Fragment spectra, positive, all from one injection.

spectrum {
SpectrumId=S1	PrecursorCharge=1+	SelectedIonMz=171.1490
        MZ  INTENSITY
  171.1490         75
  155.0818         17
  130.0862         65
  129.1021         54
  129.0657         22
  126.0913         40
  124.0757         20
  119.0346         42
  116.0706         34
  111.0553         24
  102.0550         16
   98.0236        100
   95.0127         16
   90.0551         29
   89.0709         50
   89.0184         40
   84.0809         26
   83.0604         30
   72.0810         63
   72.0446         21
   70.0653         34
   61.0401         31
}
Best ion formula, uncertain: C9H19N2O+. A better scan would help confirm this. RT = 0.6 min

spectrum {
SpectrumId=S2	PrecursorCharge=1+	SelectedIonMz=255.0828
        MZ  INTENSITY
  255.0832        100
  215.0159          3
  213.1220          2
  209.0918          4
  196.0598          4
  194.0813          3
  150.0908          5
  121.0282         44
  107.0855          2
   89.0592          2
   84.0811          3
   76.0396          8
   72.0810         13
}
C10H16NaO6+; most likely C10H16O6 as [M+Na]+. No structure assigned. Another ion of the same compound would help confirm this. RT = 0.6 min.
Annotated peaks: m/z 89.0592 C4H9O2+; m/z 107.0855 C8H11+; m/z 121.0282 C7H5O2+; m/z 255.0832 precursor

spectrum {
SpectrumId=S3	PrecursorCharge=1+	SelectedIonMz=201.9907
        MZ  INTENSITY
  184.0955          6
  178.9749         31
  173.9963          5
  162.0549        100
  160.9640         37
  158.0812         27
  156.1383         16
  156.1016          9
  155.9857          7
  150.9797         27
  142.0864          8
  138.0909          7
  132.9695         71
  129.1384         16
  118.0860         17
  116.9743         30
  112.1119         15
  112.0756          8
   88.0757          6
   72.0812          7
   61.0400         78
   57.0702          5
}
Likely inorganic or metal-containing ion. A better scan would help confirm this. RT = 0.7 min

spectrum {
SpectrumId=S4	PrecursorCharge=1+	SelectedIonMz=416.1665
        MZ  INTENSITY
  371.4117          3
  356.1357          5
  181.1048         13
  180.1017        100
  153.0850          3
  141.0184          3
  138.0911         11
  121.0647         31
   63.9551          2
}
Low-mass fragments fit 138.0911 C8H12NO+, 121.0647 C8H9O+. Ranked ion formulas (unconfirmed): C18H30N3O4S2+ (score 0.19, explains 85%). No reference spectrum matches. RT = 0.7 min

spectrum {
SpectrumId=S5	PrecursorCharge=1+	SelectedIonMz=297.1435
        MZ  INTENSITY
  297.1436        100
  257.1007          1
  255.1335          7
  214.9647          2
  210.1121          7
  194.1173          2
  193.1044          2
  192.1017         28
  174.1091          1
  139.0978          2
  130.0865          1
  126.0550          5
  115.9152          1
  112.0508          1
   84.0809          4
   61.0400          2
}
C14H21N2O5+; most likely C14H20N2O5 as [M+H]+. No structure assigned. Likely class: Carboxylic acids and derivatives. A better scan would help confirm this. RT = 0.7 min.
Annotated peaks: m/z 84.0809 C5H10N+; m/z 126.0550 C6H8NO2+; m/z 130.0865 C6H12NO2+; m/z 192.1017 C11H14NO2+; m/z 194.1173 C11H16NO2+; m/z 210.1121 C11H16NO3+ loss of C3H5NO2; m/z 255.1335 C12H19N2O4+ loss of C2H2O; m/z 297.1436 precursor
Chance of each structure for C14H20N2O5 [M+H]+: CC(=O)NC(CCCCn1cc(O)c(=O)cc1C)C(=O)O (in silico): 0.07; CC(=O)NC(CCCCn1ccc(=O)c(O)c1C)C(=O)O (in silico): 0.05; CC(=O)NC(CCCCNCC(=O)c1ccco1)C(=O)O (in silico): 0.04; none of these: 0.84

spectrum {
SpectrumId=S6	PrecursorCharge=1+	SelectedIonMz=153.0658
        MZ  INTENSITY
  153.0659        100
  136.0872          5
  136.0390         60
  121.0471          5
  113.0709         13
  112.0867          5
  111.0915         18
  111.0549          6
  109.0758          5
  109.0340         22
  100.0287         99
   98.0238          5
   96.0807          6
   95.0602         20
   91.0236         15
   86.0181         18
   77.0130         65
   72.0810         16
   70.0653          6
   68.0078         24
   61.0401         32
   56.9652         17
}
C7H9N2O2+; most likely C7H8N2O2 as [M+H]+. No structure assigned. RT = 0.8 min

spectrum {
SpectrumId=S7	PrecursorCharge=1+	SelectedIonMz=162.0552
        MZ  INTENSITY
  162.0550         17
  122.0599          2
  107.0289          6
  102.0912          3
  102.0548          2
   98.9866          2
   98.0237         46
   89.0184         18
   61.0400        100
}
Best ion formula, uncertain: C9H8NO2+. Another ion of the same compound would help confirm this. Much of the strong signal is not assigned to this ion. RT = 0.8 min

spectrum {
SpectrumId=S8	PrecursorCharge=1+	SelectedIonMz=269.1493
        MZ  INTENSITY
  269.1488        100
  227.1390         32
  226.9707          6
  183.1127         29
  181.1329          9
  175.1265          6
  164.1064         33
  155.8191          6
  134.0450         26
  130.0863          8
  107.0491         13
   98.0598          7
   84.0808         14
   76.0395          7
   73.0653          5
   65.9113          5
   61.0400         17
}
Best ion formula, uncertain: C13H21N2O4+. RT = 0.8 min.
Annotated peaks: m/z 73.0653 C4H9O+; m/z 76.0395 C2H6NO2+; m/z 84.0808 C5H10N+; m/z 98.0598 C5H8NO+; m/z 107.0491 C7H7O+; m/z 130.0863 C6H12NO2+; m/z 134.0450 C4H8NO4+; m/z 164.1064 C10H14NO+; m/z 181.1329 C10H17N2O+ loss of C3H4O3; m/z 183.1127 C9H15N2O2+ loss of C4H6O2; m/z 227.1390 C11H19N2O3+ loss of C2H2O; m/z 269.1488 precursor
Chance of each structure for C13H20N2O4 [M+H]+: CC(=O)NC(CCCCNCc1ccco1)C(=O)O: 0.33; none of these: 0.67

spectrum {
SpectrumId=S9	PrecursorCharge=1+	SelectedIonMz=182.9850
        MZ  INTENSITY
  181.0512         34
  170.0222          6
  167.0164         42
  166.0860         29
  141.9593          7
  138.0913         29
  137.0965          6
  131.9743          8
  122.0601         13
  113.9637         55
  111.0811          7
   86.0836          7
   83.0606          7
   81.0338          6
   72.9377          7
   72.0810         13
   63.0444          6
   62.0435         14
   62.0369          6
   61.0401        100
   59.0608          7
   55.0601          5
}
Likely inorganic or metal-containing ion. A better scan would help confirm this. RT = 0.8 min

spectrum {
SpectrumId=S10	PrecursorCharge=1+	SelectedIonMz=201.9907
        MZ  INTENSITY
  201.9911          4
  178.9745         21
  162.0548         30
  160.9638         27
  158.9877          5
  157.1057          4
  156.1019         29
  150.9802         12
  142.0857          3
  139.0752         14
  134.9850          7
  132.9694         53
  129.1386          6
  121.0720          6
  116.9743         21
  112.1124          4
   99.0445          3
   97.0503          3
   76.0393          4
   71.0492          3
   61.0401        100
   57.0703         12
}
Likely inorganic or metal-containing ion. A better scan would help confirm this. RT = 0.8 min

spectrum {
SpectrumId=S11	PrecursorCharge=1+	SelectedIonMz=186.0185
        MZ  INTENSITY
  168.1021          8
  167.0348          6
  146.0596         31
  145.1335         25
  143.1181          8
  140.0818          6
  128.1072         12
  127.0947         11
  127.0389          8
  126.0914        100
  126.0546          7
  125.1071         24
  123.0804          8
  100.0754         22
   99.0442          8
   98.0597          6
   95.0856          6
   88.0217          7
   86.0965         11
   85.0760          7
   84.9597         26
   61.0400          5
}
No confident formula. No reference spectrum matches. RT = 0.8 min

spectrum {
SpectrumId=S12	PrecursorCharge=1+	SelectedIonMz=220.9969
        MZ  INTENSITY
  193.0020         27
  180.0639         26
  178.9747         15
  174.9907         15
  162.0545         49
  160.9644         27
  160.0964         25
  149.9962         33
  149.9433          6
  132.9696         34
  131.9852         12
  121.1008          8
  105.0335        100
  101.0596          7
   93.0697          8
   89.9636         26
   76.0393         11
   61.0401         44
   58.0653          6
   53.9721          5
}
Likely iron adduct ion: FeC3H9N4O4+. RT = 0.8 min

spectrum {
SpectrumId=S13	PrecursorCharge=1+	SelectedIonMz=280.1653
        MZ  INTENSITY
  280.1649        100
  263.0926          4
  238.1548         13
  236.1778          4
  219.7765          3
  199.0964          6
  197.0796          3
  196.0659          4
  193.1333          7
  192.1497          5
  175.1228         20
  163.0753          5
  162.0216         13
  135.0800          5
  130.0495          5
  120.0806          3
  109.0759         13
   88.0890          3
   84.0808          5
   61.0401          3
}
Best ion formula, uncertain: C14H22N3O3+. A better scan would help confirm this. RT = 0.9 min.
Annotated peaks: m/z 84.0808 C5H10N+; m/z 109.0759 C6H9N2+; m/z 120.0806 C8H10N+; m/z 130.0495 C5H8NO3+; m/z 135.0800 C9H11O+; m/z 163.0753 C10H11O2+; m/z 175.1228 C11H15N2+; m/z 192.1497 C11H18N3+ loss of C3H4O3; m/z 193.1333 C11H17N2O+ loss of C3H5NO2; m/z 197.0796 C8H11N3O3+•; m/z 238.1548 C12H20N3O2+ loss of C2H2O; m/z 280.1649 precursor

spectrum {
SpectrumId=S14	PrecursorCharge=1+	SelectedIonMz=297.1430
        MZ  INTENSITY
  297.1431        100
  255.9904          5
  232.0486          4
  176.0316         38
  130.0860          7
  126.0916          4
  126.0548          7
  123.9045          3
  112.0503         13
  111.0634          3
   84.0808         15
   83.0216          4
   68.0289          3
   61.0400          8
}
Ion formula C14H21N2O5+; adduct and structure open. A better scan would help confirm this. RT = 0.9 min

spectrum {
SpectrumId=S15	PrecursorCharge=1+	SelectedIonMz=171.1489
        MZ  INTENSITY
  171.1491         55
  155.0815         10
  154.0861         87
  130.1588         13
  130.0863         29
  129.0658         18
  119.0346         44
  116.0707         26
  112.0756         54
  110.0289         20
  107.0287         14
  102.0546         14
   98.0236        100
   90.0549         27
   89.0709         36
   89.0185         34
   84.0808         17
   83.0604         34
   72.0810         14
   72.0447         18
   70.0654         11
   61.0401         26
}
Best ion formula, uncertain: C9H19N2O+. The call may need more than this one scan. Much of the strong signal is not assigned to this ion. RT = 0.9 min

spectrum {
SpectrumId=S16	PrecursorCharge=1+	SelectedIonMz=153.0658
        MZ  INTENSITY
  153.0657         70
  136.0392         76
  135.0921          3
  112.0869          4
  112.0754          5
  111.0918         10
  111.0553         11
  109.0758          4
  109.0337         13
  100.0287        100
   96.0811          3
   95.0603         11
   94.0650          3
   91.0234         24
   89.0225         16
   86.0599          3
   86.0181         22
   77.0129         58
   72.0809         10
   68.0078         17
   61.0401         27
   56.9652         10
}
C7H9N2O2+; most likely C7H8N2O2 as [M+H]+. No structure assigned. RT = 0.9 min

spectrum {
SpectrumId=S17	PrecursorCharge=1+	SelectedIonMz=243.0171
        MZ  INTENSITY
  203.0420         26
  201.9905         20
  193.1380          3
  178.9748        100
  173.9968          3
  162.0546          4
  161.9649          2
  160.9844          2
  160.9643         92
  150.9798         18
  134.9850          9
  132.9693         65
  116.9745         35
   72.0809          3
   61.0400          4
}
Likely inorganic or metal-containing ion. RT = 1.0 min

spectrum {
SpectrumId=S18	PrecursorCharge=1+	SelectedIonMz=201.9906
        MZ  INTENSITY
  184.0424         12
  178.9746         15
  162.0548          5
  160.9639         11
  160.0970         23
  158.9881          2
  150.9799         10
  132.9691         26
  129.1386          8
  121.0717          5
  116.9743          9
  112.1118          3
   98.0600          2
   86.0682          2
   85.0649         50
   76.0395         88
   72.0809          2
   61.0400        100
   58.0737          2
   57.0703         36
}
Likely inorganic or metal-containing ion. A better scan would help confirm this. RT = 1.0 min

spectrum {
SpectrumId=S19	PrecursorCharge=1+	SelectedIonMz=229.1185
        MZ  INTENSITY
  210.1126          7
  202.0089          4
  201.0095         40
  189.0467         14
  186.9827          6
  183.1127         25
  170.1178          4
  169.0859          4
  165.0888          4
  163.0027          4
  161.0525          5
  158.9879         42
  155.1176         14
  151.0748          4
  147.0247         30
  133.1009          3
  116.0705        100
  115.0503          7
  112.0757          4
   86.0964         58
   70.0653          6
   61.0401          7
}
C10H17N2O4+; most likely C10H16N2O4 as [M+H]+. No structure assigned. Likely class: Carboxylic acids and derivatives. RT = 1.0 min.
Annotated peaks: m/z 70.0653 C4H8N+; m/z 86.0964 C5H12N+; m/z 115.0503 C4H7N2O2+; m/z 116.0705 C5H10NO2+; m/z 151.0748 C9H11O2+ loss of CH6N2O2; m/z 155.1176 C8H15N2O+ loss of C2H2O3; m/z 183.1127 C9H15N2O2+ loss of CH2O2

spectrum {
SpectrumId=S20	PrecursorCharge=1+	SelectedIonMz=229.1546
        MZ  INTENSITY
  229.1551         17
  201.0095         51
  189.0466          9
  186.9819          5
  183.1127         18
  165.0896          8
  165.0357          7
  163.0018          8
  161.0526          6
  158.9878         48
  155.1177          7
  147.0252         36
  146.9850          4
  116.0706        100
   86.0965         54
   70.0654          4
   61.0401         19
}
[M+H]+ of C11H20N2O3; a weak lead is H-Ile-Pro-OH, CCC(C)C(N)C(=O)N1CCCC1C(=O)O or something close to it. Likely class: Carboxylic acids and derivatives. RT = 1.1 min.
Annotated peaks: m/z 70.0654 C4H8N+; m/z 86.0965 C5H12N+; m/z 116.0706 C5H10NO2+; m/z 155.1177 C8H15N2O+ loss of C3H6O2; m/z 183.1127 C9H15N2O2+ loss of C2H6O; m/z 229.1551 precursor
Chance of each structure for C11H20N2O3 [M+H]+: H-Ile-Pro-OH, CCC(C)C(N)C(=O)N1CCCC1C(=O)O: 0.36; Leucylproline, CC(C)CC(N)C(=O)N1CCCC1C(=O)O: 0.12; CC(C)(C)C(N)C(=O)N1CCCC1C(=O)O: 0.03; none of these: 0.49

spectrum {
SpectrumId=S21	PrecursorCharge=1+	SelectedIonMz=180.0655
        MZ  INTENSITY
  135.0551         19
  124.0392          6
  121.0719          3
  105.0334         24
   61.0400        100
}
Best ion formula, uncertain: C9H10NO3+. Much of the strong signal is not assigned to this ion. RT = 1.1 min

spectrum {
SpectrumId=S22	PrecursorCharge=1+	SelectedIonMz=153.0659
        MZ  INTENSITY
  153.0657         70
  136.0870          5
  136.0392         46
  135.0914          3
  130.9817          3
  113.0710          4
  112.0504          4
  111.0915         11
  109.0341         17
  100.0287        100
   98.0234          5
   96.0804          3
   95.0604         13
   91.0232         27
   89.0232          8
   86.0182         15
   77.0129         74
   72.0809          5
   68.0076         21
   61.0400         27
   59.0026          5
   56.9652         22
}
C7H9N2O2+; most likely C7H8N2O2 as [M+H]+. No structure assigned. RT = 1.1 min

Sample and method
Species: Rattus norvegicus
Instrument: Q Exactive
Preparation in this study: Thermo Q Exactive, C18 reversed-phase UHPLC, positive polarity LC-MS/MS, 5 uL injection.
Method: C18 RP-UHPLC, Q Exactive, positive mode
Material: urine
Accession: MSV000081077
